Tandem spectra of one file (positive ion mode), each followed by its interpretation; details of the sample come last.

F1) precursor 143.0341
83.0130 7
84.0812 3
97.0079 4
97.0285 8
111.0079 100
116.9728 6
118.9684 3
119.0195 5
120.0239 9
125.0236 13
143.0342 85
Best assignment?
Likely formula C6H6O4 ([M+H]+, ion C6H7O4+). Elutes at 3.4 min.
Peaks: m/z 143.0342 C6H7O4+ (precursor) | m/z 125.0236 C6H5O3+ (loss of H2O) | m/z 111.0079 C5H3O3+ (loss of CH4O) | m/z 97.0285 C5H5O2+ (loss of CH2O2) | m/z 83.0130 C4H3O2+ (loss of C2H4O2)

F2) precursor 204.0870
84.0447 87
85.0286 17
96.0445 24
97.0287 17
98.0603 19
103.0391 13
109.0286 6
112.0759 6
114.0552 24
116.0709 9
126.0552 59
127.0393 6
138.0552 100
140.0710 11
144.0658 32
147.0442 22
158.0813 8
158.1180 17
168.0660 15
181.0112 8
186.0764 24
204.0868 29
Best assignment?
[M+H-H2O]+ of C8H15NO6; probably N-acetylglucosamine, CC(=O)NC1C(O)OC(CO)C(O)C1O or a near isomer. Likely class: Organooxygen compounds. Elutes at 3.5 min.
Possible structures for C8H15NO6 [M+H-H2O]+ (probability): N-acetylglucosamine, CC(=O)NC1C(O)OC(CO)C(O)C1O: 21% | N-Acetyl-D-Mannosamine, CC(=O)NC(C=O)C(O)C(O)C(O)CO: 5% | CC(=O)NC1C(O)C(O)OC(CO)C1O: 4% | not listed: 70%
Peaks: m/z 204.0868 C8H14NO5+ (precursor) | m/z 186.0764 C8H12NO4+ (loss of H2O) | m/z 168.0660 C8H10NO3+ (loss of 2 H2O) | m/z 158.0813 C7H12NO3+ (loss of CH2O2) | m/z 144.0658 C6H10NO3+ (loss of C2H4O2) | m/z 140.0710 C7H10NO2+ (loss of CH2O2 + H2O) | m/z 138.0552 C7H8NO2+ (loss of CH6O3) | m/z 127.0393 C6H7O3+ (loss of C2H7NO2) | m/z 126.0552 C6H8NO2+ (loss of C2H6O3) | m/z 116.0709 C5H10NO2+ (loss of C3H4O3) | m/z 114.0552 C5H8NO2+ (loss of C3H6O3) | m/z 112.0759 C6H10NO+ (loss of C2H4O4) | m/z 109.0286 C6H5O2+ (loss of C2H9NO3) | m/z 103.0391 C4H7O3+ | m/z 98.0603 C5H8NO+ | m/z 97.0287 C5H5O2+ | m/z 96.0445 C5H6NO+ | m/z 85.0286 C4H5O2+ | m/z 84.0447 C4H6NO+

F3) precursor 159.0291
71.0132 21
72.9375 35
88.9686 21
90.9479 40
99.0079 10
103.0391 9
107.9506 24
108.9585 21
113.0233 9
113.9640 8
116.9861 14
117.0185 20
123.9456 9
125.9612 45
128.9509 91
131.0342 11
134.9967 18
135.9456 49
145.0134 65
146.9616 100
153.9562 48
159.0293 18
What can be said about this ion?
Tentative composition C6H7O5+. Some main peaks are unassigned, so the spectrum may be mixed. Elutes at 3.5 min.

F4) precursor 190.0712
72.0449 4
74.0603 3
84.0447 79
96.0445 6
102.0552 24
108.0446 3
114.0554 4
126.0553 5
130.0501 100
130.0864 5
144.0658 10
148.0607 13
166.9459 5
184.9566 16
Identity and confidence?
[M+H]+ of C7H11NO5; best candidate, uncertain: N-acetyl-dl-glutamic acid, CC(=O)NC(CCC(=O)O)C(=O)O. Likely class: Carboxylic acids and derivatives. Elutes at 3.6 min.
Possible structures for C7H11NO5 [M+H]+ (probability): N-acetyl-dl-glutamic acid, CC(=O)NC(CCC(=O)O)C(=O)O: 64% | not listed: 36%
Peaks: m/z 148.0607 C5H10NO4+ (loss of C2H2O) | m/z 144.0658 C6H10NO3+ (loss of CH2O2) | m/z 130.0501 C5H8NO3+ (loss of C2H4O2) | m/z 126.0553 C6H8NO2+ (loss of CH2O2 + H2O) | m/z 114.0554 C5H8NO2+ (loss of C2H4O3) | m/z 102.0552 C4H8NO2+ (loss of C3H4O3) | m/z 96.0445 C5H6NO+ (loss of C2H6O4) | m/z 84.0447 C4H6NO+

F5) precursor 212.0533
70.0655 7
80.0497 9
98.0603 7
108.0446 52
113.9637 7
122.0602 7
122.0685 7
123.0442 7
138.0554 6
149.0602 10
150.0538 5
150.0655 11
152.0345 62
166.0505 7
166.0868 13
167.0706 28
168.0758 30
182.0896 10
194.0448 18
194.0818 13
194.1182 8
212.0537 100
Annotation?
Composition C7H11NNaO5+; not identified further. This ion alone may not settle the call. Elutes at 3.6 min.

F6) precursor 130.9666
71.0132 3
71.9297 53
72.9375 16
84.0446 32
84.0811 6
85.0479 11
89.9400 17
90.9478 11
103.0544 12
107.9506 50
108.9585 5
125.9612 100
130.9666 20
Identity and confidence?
Likely inorganic or metal-containing ion. Elutes at 3.6 min.

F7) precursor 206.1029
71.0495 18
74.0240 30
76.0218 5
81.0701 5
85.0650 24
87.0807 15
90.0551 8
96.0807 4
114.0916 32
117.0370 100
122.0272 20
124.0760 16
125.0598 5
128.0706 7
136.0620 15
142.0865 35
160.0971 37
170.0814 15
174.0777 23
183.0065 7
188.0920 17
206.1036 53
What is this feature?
Likely formula C8H15NO5 ([M+H]+, ion C8H16NO5+). Likely class: Carboxylic acids and derivatives. Elutes at 3.6 min.
Peaks: m/z 206.1036 C8H16NO5+ (precursor) | m/z 188.0920 C8H14NO4+ (loss of H2O) | m/z 170.0814 C8H12NO3+ (loss of 2 H2O) | m/z 160.0971 C7H14NO3+ (loss of CH2O2) | m/z 142.0865 C7H12NO2+ (loss of CH2O2 + H2O) | m/z 128.0706 C6H10NO2+ (loss of C2H6O3) | m/z 125.0598 C7H9O2+ (loss of CH7NO3) | m/z 124.0760 C7H10NO+ (loss of CH6O4) | m/z 114.0916 C6H12NO+ (loss of C2H4O4) | m/z 90.0551 C3H8NO2+ | m/z 87.0807 C5H11O+ | m/z 85.0650 C5H9O+ | m/z 81.0701 C6H9+ | m/z 74.0240 C2H4NO2+ | m/z 71.0495 C4H7O+

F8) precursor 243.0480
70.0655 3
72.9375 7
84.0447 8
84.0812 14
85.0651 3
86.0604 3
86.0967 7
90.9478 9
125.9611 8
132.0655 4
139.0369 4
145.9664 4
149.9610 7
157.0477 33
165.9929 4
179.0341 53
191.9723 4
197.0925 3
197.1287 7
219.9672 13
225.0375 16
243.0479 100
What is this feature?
Precursor loses H2O to 225.0375, C3H2O3 to 157.0477. Fragments with one fitting formula: 84.0447 C4H6NO+. Possible markers: 84.0447 (glutamate or glutamine fragment). Elutes at 3.7 min.

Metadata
Organism listed for the study: Solanum lycopersicum
Mass spectrometer: Q Exactive
Preparation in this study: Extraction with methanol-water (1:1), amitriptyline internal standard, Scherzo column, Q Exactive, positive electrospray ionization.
Material: soil
Extract: methanol-water (1:1)
Method: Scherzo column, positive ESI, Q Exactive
Dataset: Tomato Endophyte Positive Mode
Accession: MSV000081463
